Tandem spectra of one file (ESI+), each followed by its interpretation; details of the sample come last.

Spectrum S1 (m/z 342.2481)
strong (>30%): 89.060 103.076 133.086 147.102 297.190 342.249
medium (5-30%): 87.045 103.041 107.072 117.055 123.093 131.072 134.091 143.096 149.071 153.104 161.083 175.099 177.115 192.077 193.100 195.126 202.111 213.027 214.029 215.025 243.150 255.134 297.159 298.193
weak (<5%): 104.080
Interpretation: Ion C15H36NO7+, likely [M+NH4]+ of C15H32O7; structure open. A better scan would help confirm this. Confidence 0.72. Retention time: 127 s.
Peak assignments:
87.045 C4H7O2+
89.060 C4H9O2+
103.041 C4H7O3+
103.076 C5H11O2+
107.072 C4H11O3+
117.055 C5H9O3+
131.072 C6H11O3+
147.102 C7H15O3+
161.083 C7H13O4+
297.190 C13H29O7+ loss of C2H7N
342.249 C15H36NO7+ precursor

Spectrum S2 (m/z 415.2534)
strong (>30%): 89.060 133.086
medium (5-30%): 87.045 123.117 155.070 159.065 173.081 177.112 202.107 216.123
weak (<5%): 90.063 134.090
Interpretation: Likely Nonaethylene glycol, OCCOCCOCCOCCOCCOCCOCCOCCOCCO (C18H38O10, [M+H]+). Class: Organooxygen compounds. Confidence 0.85. Retention time: 132 s.
Peak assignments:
87.045 C4H7O2+
89.060 C4H9O2+ from *CCOCCO
123.117 C9H15+
159.065 C7H11O4+
177.112 C8H17O4+ from *CCOCCOCCOCCO
Structure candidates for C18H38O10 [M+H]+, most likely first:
Nonaethylene glycol, OCCOCCOCCOCCOCCOCCOCCOCCOCCO 85%
other 15%

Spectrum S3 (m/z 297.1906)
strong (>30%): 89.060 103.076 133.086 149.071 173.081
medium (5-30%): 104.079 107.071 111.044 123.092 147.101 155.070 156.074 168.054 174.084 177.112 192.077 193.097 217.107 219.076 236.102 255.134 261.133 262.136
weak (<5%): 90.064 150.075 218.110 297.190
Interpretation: [M+H]+ of C13H28O7; a weak lead is hexaethylene glycol monomethyl ether, COCCOCCOCCOCCOCCOCCO or something close to it. Confidence 0.51. Retention time: 126 s.
Peak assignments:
89.060 C4H9O2+
103.076 C5H11O2+
107.071 C4H11O3+
111.044 C6H7O2+
147.101 C7H15O3+
177.112 C8H17O4+
217.107 C10H17O5+ loss of C3H12O2
297.190 C13H29O7+ precursor
Structure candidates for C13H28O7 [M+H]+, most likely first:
hexaethylene glycol monomethyl ether, COCCOCCOCCOCCOCCOCCO 42%
other 58%

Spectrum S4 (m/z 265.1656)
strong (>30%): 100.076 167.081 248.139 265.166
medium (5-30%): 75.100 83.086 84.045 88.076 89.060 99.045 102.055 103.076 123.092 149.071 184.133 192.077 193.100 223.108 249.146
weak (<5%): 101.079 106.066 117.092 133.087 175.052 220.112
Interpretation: Ion C13H21N4O2+, likely [M+H]+ of C13H20N4O2; structure open. Class: Benzene and substituted derivatives. Confidence 0.72. Retention time: 131 s.
Peak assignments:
83.086 C6H11+
84.045 C4H6NO+
88.076 C4H10NO+
99.045 C5H7O2+
100.076 C5H10NO+
102.055 C4H8NO2+
103.076 C5H11O2+
106.066 C7H8N+
117.092 C6H13O2+
123.092 C7H11N2+
149.071 C8H9N2O+
167.081 C8H11N2O2+ loss of C5H10N2
184.133 C10H18NO2+ loss of C3H3N3
192.077 C9H10N3O2+ loss of C4H11N
193.100 C10H13N2O2+ loss of C3H8N2
248.139 C13H18N3O2+ loss of NH3
265.166 C13H21N4O2+ precursor

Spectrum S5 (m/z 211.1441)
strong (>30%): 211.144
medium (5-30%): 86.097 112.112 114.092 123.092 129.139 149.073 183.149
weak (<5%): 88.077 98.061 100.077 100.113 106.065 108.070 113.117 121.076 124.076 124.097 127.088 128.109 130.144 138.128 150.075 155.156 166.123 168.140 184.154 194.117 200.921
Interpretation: Ion C11H19N2O2+, likely [M+H]+ of C11H18N2O2; structure open. Confidence 0.74. Retention time: 130 s.
Peak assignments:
86.097 C5H12N+
88.077 C4H10NO+
98.061 C5H8NO+
100.077 C5H10NO+
100.113 C6H14N+
106.065 C7H8N+
112.112 C7H14N+ loss of C4H5NO2
114.092 C6H12NO+ loss of C5H7NO
121.076 C7H9N2+ loss of C4H10O2
123.092 C7H11N2+ loss of C4H8O2
124.076 C7H10NO+ loss of C4H9NO
127.088 C6H11N2O+ loss of C5H8O
128.109 C7H14NO+ loss of C4H5NO
129.139 C7H17N2+ loss of C4H2O2
138.128 C9H16N+ loss of C2H3NO2
149.073 C8H9N2O+ loss of C3H10O
155.156 C9H19N2+ loss of C2O2
166.123 C10H16NO+ loss of CH3NO
168.140 C10H18NO+ loss of HNCO
183.149 C10H19N2O+ loss of CO
194.117 C11H16NO2+ loss of NH3
211.144 C11H19N2O2+ precursor
Structure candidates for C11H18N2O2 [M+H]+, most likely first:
Cyclo(proline-leucine), CC(C)CC1NC(=O)C2CCCN2C1=O 15%
other 85%

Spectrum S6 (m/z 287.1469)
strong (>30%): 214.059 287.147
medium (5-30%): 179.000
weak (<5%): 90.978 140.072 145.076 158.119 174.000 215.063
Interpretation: Tentative composition C13H20N4NaO2+. This ion alone may not settle the call. Confidence 0.60. Retention time: 131 s.
Peak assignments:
90.978 C3NaO2+
140.072 C7H10NO2+
158.119 C8H16NO2+
214.059 C9H9N3NaO2+ loss of C4H11N
287.147 C13H20N4NaO2+ precursor

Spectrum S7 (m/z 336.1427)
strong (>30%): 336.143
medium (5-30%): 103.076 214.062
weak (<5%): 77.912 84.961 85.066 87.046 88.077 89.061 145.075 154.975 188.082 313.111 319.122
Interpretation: Tentative composition C16H19N5NaO2+. This ion alone may not settle the call. Confidence 0.71. Retention time: 133 s.
Peak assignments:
85.066 C5H9O+
87.046 C4H7O2+
88.077 C4H10NO+
103.076 C5H11O2+
336.143 C16H19N5NaO2+ precursor

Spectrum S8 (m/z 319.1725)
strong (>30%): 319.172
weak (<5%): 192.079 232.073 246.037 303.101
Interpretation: Ion formula C13H28NaO7+; adduct and structure open. This ion alone may not settle the call. Retention time: 132 s.

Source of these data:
Sample origin: Homo sapiens
Instrument: Q Exactive
Study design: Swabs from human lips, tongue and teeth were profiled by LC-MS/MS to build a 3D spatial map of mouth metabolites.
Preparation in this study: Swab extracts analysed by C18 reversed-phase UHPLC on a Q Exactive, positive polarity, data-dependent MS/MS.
Material: mouth swab
Method: C18 RP-UHPLC, Q Exactive, positive mode
Data set: 3DMouth - A spatial analysis of the human mouth metabolites
